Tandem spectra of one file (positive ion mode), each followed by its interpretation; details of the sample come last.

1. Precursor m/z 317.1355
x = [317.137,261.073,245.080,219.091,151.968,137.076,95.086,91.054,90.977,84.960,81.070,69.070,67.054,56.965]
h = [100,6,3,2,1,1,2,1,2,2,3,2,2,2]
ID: Likely formula C16H22O5 ([M+Na]+, ion C16H22NaO5+). Elutes at 8.2 min. Energy setting: 60.
Fragment ions: 317.137 = C16H22NaO5+ precursor | 261.073 = C12H14NaO5+ | 95.086 = C7H11+ | 91.054 = C7H7+ | 81.070 = C6H9+ | 69.070 = C5H9+ | 67.054 = C5H7+

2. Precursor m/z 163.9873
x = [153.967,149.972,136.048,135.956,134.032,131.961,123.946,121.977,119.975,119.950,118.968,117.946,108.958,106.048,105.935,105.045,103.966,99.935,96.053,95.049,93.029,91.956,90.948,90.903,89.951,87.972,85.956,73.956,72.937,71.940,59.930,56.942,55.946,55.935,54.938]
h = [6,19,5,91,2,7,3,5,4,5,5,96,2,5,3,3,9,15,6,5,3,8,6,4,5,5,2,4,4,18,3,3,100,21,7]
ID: Reads as inorganic or metal-containing ion. Elutes at 9.5 min. Energy setting: 60.

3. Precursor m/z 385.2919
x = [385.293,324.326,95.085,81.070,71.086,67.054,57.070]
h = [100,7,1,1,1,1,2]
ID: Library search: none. No confident formula. By mass alone: 95.085 C7H11+, 81.070 C6H9+, 71.086 C5H11+, 67.054 C5H7+, 57.070 C4H9+. Elutes at 10.3 min. Energy setting: 60.

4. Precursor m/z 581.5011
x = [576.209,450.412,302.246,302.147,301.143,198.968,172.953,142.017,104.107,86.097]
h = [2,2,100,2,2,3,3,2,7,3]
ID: Best ion formula, uncertain: C36H66N2NaO2+. Elutes at 10.5 min. Energy setting: 60.
Fragment ions: 302.246 = C18H33NNaO+ | 104.107 = C5H14NO+

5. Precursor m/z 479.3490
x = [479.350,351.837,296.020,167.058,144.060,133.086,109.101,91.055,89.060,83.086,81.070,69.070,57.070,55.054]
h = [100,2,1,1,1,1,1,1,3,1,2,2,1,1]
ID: Likely formula C30H48O3 ([M+Na]+, ion C30H48NaO3+). This ion alone may not settle the call. Elutes at 10.7 min. Energy setting: 60.
Fragment ions: 479.350 = C30H48NaO3+ precursor | 109.101 = C8H13+ | 91.055 = C7H7+ | 83.086 = C6H11+ | 81.070 = C6H9+ | 69.070 = C5H9+ | 57.070 = C4H9+ | 55.054 = C4H7+

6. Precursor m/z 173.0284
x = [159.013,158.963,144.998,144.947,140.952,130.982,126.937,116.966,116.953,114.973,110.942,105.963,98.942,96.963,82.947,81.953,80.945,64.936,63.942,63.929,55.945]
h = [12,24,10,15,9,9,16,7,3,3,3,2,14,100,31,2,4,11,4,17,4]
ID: Reads as inorganic or metal-containing ion. The spectrum may be mixed. Elutes at 11.9 min. Energy setting: 60.

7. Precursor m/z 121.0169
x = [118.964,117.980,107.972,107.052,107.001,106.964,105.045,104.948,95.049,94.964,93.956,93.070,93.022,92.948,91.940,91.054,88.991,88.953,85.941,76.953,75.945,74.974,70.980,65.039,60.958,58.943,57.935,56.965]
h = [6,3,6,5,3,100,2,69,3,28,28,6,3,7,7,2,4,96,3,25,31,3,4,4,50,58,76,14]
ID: Reads as inorganic or metal-containing ion. The spectrum may be mixed. Elutes at 12.2 min. Energy setting: 60.

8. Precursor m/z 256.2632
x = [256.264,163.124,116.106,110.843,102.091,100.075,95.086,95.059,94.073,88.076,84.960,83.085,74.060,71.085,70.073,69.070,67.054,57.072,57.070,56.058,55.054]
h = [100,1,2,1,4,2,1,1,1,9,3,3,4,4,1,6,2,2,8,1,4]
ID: Likely Palmitamide, CCCCCCCCCCCCCCCC(N)=O or a close isomer (C16H33NO, [M+H]+). Elutes at 14.3 min. Energy setting: 60.
Fragment ions: 256.264 = C16H34NO+ precursor | 116.106 = C6H14NO+ | 102.091 = C5H12NO+ | 100.075 = C5H10NO+ | 95.086 = C7H11+ | 88.076 = C4H10NO+ | 83.085 = C6H11+ | 74.060 = C3H8NO+ | 71.085 = C5H11+ | 69.070 = C5H9+ | 67.054 = C5H7+ | 57.070 = C4H9+ | 55.054 = C4H7+
Ranked candidates for C16H33NO [M+H]+: 0.42 Palmitamide, CCCCCCCCCCCCCCCC(N)=O | 0.58 other

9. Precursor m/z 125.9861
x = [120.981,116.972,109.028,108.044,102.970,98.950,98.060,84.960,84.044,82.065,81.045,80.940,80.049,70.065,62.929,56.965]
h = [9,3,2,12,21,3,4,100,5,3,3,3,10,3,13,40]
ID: Likely calcium adduct ion: CaC3H4NO2+. Elutes at 15.0 min. Energy setting: 60.

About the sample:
MS platform: Thermo Q Exactive Orbitrap
Method: positive mode, data-dependent top5 MS2
Run type: pooled QC
This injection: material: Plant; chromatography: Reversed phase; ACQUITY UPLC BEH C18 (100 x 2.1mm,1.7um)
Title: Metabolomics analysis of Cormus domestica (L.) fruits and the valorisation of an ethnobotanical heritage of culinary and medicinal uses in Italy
